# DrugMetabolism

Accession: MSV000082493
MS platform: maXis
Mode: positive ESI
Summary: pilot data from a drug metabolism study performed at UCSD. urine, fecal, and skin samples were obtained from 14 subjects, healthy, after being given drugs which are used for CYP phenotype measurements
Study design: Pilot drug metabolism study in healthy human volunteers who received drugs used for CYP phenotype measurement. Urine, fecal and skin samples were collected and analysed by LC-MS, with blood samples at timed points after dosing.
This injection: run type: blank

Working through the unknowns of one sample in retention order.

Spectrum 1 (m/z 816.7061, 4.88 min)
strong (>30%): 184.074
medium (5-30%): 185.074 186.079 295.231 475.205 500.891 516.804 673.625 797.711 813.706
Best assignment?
A weak lead: SM 42:1;O2, C47H95N2O6P, [M+H]+. What was isolated is the M+1 isotope of that ion. (p = 0.66)

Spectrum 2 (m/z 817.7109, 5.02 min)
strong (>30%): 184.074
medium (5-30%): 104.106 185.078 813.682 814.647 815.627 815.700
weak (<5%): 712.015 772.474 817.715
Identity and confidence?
Tentative composition C47H96N2O6P+. What was isolated is the M+2 isotope of that ion. (p = 0.58)

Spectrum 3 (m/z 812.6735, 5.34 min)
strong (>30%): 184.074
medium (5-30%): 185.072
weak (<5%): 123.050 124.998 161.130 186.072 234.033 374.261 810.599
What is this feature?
A weak lead: SM 42:3;O2, C47H91N2O6P, [M+H]+. What was isolated is the M+1 isotope of that ion. (p = 0.65)

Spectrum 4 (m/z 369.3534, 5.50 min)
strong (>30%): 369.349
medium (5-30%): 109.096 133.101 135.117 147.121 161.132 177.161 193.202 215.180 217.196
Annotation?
Tentative composition C27H45+.

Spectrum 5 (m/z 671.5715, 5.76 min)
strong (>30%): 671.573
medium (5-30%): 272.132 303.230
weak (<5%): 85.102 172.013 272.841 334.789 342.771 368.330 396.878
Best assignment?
Fragments with one fitting formula: 85.102 C6H13+.
